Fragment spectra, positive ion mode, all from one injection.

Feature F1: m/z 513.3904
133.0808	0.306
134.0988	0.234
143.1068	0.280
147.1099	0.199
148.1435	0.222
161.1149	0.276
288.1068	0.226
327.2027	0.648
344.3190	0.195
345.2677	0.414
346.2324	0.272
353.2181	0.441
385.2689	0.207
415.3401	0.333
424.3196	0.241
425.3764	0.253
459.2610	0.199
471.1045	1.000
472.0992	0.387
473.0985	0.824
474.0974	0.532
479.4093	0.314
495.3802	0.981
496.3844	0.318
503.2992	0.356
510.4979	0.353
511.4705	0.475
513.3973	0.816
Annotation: By mass alone: 148.1435 C6H18N3O+. Formula: undetermined. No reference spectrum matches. Retention time: 32.3 min.

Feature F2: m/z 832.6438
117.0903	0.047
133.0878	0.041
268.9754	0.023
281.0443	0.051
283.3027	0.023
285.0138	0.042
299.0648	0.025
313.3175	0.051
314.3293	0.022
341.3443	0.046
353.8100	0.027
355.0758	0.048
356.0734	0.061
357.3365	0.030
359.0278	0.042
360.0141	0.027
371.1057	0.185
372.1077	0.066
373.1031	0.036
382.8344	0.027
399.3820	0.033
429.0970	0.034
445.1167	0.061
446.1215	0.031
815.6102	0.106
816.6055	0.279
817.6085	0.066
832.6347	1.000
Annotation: Tentative composition C42H90NO14+. This scan alone may not settle the call. Retention time: 32.6 min.

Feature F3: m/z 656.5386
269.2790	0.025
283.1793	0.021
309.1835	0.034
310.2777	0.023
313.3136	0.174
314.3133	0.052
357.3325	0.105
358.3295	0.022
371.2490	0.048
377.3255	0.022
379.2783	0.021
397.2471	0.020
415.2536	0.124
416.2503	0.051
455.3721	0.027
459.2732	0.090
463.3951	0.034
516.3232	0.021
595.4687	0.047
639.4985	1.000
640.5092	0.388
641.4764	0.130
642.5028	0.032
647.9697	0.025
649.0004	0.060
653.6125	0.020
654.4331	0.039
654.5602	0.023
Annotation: C34H74NO10+; most likely C34H70O10 as [M+NH4]+. No structure assigned. (p = 0.79). Retention time: 32.8 min.
Structure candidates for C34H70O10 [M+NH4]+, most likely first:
CCCCCCCCCCCCCCCCOCCOCCOCCOCCOCCOCCOCCOCCOCCO: 51%
none of these: 49%
Peak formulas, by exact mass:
639.4985 = C34H71O10+
595.4687 = C32H67O9+
416.2503 = C17H38NO10+
415.2536 = C18H39O10+
357.3325 = C22H45O3+

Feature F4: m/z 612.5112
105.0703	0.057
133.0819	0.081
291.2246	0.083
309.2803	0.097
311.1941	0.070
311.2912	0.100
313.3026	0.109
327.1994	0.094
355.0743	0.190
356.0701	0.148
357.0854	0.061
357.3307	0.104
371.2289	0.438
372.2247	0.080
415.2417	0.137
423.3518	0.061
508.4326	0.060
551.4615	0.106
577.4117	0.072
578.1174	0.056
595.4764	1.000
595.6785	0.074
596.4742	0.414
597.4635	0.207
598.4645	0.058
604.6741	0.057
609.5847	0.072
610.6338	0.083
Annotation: Tentative composition C32H70NO9+. This scan alone may not settle the call. (p = 0.79). Retention time: 32.9 min.
Peak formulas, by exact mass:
596.4742 = C31H66NO9+
595.4764 = C32H67O9+
508.4326 = C31H58NO4+
372.2247 = C15H34NO9+
371.2289 = C16H35O9+
327.1994 = C14H31O8+
311.2912 = C20H39O2+
309.2803 = C20H37O2+
105.0703 = C8H9+

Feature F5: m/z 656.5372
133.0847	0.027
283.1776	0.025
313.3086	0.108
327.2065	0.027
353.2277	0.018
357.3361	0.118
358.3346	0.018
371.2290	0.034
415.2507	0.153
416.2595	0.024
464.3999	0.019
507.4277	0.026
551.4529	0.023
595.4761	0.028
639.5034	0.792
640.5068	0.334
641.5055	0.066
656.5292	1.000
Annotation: [M+NH4]+ of C34H70O10; a weak lead is CCCCCCCCCCCCCCCCOCCOCCOCCOCCOCCOCCOCCOCCOCCO or something close to it. Class: Organooxygen compounds. (p = 0.51). Retention time: 32.9 min.
Structure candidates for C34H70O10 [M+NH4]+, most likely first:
CCCCCCCCCCCCCCCCOCCOCCOCCOCCOCCOCCOCCOCCOCCO: 51%
none of these: 49%
Peak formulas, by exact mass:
656.5292 = precursor
639.5034 = C34H71O10+
415.2507 = C18H39O10+
371.2290 = C16H35O9+
357.3361 = C22H45O3+
313.3086 = C20H41O2+

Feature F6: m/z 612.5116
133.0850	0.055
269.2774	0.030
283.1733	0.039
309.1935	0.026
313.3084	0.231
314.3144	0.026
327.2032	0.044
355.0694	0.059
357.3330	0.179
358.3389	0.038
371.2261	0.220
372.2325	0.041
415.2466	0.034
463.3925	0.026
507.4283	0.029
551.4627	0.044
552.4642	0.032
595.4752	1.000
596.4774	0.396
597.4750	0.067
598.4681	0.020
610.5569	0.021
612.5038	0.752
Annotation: [M+NH4]+ of C32H66O9; a weak lead is CCCCCCCCCCCCCCCCOCCOCCOCCOCCOCCOCCOCCOCCO or something close to it. (p = 0.57). Retention time: 32.9 min.
Structure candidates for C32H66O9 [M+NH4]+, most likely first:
CCCCCCCCCCCCCCCCOCCOCCOCCOCCOCCOCCOCCOCCO: 57%
none of these: 43%
Peak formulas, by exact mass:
612.5038 = precursor
595.4752 = C32H67O9+
371.2261 = C16H35O9+
313.3084 = C20H41O2+

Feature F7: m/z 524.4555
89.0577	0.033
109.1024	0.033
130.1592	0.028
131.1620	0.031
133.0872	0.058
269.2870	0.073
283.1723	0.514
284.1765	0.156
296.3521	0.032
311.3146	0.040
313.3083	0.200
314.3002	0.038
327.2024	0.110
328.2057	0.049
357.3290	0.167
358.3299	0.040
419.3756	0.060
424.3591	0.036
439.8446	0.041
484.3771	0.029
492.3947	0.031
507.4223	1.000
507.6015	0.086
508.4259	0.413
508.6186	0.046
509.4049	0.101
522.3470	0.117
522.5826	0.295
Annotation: The ion is C28H62NO7+. This scan alone may not settle the call. Retention time: 33.0 min.

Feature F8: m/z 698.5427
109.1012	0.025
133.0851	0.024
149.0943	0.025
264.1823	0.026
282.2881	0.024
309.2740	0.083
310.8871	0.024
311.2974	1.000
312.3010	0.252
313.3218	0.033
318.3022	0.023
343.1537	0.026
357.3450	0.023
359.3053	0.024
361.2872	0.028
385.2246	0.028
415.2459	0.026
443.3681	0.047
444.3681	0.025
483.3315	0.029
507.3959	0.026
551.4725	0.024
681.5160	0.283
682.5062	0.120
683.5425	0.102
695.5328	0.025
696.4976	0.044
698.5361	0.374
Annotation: Tentative composition C36H76NO11+. Retention time: 33.3 min.

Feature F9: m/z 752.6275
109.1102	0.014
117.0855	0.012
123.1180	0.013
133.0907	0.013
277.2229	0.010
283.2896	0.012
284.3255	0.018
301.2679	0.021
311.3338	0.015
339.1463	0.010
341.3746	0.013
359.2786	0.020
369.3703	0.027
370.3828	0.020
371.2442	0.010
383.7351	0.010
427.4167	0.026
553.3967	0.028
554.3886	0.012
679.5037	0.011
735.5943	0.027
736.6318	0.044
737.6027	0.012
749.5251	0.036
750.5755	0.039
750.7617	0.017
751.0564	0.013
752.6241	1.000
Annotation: Mass differences fit NH3 to 735.5943. By mass alone: 123.1180 C9H15+. Formula: undetermined. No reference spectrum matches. Retention time: 33.5 min.

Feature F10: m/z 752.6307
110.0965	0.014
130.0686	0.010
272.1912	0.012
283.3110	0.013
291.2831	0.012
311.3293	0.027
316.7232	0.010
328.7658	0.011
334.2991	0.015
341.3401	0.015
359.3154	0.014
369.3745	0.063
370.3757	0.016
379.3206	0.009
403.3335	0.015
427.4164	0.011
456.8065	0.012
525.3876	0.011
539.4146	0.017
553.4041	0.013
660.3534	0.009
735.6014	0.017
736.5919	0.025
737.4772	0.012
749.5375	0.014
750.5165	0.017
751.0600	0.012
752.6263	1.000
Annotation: Mass differences fit NH3 to 735.6014. By mass alone: 110.0965 C7H12N+. Formula: undetermined. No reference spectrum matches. Retention time: 33.6 min.

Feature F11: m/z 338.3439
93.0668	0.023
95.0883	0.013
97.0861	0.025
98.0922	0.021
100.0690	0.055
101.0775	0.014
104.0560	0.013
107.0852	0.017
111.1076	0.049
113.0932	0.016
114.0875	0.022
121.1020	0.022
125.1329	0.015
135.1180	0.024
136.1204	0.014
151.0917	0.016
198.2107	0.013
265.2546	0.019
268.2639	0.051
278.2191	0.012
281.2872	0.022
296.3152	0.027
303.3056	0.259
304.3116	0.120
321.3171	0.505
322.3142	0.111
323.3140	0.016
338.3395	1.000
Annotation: C22H44NO+; most likely C22H43NO as [M+H]+. No structure assigned. (p = 0.77). Retention time: 34.1 min.
Peak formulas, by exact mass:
338.3395 = precursor
321.3171 = C22H41O+
303.3056 = C22H39+
268.2639 = C17H34NO+
135.1180 = C10H15+
121.1020 = C9H13+

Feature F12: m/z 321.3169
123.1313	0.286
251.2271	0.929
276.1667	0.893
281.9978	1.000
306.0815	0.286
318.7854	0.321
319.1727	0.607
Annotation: The ion is C22H41O+. Another ion of the same compound would help confirm this. Retention time: 34.2 min.

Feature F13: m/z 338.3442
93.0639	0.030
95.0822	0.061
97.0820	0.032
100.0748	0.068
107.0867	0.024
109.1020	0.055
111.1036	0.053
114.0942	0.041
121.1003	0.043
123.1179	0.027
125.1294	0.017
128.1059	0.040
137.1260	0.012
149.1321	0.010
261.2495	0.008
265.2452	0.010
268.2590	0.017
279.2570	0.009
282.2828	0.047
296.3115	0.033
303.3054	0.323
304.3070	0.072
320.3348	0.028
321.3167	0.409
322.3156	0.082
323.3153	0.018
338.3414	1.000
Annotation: Tentatively the lipid FA 22:1 amide (C22H43NO, [M+H]+). (p = 0.69). Retention time: 34.3 min.
Peak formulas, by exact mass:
338.3414 = precursor
321.3167 = C22H41O+
303.3054 = C22H39+
128.1059 = C7H14NO+
123.1179 = C9H15+
121.1003 = C9H13+
109.1020 = C8H13+
107.0867 = C8H11+
100.0748 = C5H10NO+

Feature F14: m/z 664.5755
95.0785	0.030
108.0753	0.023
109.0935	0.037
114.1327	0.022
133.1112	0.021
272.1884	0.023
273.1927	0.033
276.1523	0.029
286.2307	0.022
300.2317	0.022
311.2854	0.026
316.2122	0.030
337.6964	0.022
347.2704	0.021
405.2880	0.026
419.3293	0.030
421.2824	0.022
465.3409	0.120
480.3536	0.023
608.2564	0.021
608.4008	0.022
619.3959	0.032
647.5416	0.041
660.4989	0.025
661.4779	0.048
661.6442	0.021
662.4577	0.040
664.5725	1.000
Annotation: Mass differences fit NH3 to 647.5416. Formula: undetermined. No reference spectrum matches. Retention time: 34.4 min.

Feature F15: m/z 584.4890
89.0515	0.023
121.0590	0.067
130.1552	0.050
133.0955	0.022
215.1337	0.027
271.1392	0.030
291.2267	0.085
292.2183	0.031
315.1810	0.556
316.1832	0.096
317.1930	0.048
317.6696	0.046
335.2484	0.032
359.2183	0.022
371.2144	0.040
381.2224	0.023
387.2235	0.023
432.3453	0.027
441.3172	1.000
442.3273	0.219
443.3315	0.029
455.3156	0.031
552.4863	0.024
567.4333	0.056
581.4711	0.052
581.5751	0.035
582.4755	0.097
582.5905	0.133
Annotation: Candidate ion formulas, none certain: C34H66NO6+ 0.29. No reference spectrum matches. Retention time: 35.0 min.

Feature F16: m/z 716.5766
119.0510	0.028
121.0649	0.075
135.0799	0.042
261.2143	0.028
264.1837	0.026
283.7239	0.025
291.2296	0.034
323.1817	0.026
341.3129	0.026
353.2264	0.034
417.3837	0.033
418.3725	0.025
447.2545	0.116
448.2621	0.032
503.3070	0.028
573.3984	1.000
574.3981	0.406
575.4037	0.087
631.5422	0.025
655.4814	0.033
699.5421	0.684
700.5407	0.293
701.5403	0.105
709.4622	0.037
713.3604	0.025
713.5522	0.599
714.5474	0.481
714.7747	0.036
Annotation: Mass differences fit NH3 to 699.5421. Candidate ion formulas, none certain: C44H79NO4P+ 0.08. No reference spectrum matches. Retention time: 35.0 min.

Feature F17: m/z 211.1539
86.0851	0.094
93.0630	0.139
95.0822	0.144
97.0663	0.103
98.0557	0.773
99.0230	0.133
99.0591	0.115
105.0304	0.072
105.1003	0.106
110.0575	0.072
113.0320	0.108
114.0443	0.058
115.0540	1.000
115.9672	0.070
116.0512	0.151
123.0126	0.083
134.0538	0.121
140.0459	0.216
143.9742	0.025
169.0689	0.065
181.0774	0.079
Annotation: By mass alone: 105.1003 C4H13N2O+. Formula: undetermined. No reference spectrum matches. Retention time: 40.2 min.

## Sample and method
Organism or sample type: Streptomyces
Acquired on: micrOTOF-Q II
Preparation in this study: Cultivation in A1 liquid medium, ethyl acetate extraction, LC-MS on micrOTOF-Q II.
Study design: Marine bacteria isolated from Brazilian waters were grown in A1 liquid medium and extracted with ethyl acetate. The design compares different isolates against a medium-only control.
This injection: strain: BRB-033; material: bacterial culture extract; medium: A1 liquid medium; method: micrOTOF-Q II; extract: ethyl acetate
Study: Marine Bacteria from Sao / Brazil
